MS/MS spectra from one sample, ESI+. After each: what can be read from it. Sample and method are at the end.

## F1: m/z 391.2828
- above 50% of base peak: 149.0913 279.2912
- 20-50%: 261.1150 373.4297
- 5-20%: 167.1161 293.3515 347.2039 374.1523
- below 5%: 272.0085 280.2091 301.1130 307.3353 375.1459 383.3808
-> Ion formula C24H39O4+; adduct and structure open. A better scan would help confirm this. Much of the strong signal is not assigned to this ion. Retention time: 3.7 min.

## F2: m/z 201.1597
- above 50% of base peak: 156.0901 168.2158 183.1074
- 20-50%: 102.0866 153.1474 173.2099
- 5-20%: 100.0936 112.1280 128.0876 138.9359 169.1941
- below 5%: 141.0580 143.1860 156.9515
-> Tentative composition C10H21N2O2+. Much of the strong signal is not assigned to this ion. Retention time: 3.9 min.

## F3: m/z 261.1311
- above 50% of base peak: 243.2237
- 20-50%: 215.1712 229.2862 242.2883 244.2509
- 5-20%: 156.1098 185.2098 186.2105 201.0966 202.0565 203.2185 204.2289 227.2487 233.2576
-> Tentative composition C10H22NaO6+. This ion alone may not settle the call. Much of the strong signal is not assigned to this ion. Retention time: 3.9 min.

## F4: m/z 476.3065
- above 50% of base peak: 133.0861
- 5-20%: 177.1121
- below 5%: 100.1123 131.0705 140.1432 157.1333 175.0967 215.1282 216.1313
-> Likely decaethylene glycol, OCCOCCOCCOCCOCCOCCOCCOCCOCCOCCO (C20H42O11, [M+NH4]+). Likely class: Organooxygen compounds. Retention time: 3.9 min.
Candidates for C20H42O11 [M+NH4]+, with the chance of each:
- decaethylene glycol, OCCOCCOCCOCCOCCOCCOCCOCCOCCOCCO (0.87)
- other (0.13)
Assigned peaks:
- 133.0861 C6H13O3+ (piece *CCOCCOCCO)
- 177.1121 C8H17O4+ (piece *CCOCCOCCOCCO)

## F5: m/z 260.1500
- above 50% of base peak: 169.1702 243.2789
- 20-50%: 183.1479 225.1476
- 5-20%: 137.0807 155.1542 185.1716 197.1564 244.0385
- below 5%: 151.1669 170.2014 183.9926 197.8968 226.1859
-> Ion formula C12H22NO5+; adduct and structure open. A better scan would help confirm this. Much of the strong signal is not assigned to this ion. Retention time: 4.3 min.

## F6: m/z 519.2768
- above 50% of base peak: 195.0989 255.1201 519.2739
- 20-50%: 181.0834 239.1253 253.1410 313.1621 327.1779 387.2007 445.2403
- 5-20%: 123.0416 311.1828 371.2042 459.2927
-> Formula candidates: C23H44NaO11+ (97% of fragment height). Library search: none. Retention time: 4.4 min.

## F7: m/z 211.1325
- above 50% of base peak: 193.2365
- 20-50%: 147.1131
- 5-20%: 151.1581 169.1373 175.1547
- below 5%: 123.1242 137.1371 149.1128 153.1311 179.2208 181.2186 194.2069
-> Ion formula C12H19O3+; adduct and structure open. A better scan would help confirm this. Much of the strong signal is not assigned to this ion. Retention time: 4.4 min.

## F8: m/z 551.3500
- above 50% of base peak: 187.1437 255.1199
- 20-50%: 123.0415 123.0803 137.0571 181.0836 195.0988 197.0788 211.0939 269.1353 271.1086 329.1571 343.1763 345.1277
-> No confident formula. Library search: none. Retention time: 4.4 min.

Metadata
Sample origin: Homo sapiens
Acquired on: LTQ Orbitrap Velos
Material: primary human airway epithelial cells
Method: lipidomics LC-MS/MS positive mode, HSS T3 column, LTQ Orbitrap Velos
Time: 12 h
Treatment: icMERS-CoV infection
Dataset: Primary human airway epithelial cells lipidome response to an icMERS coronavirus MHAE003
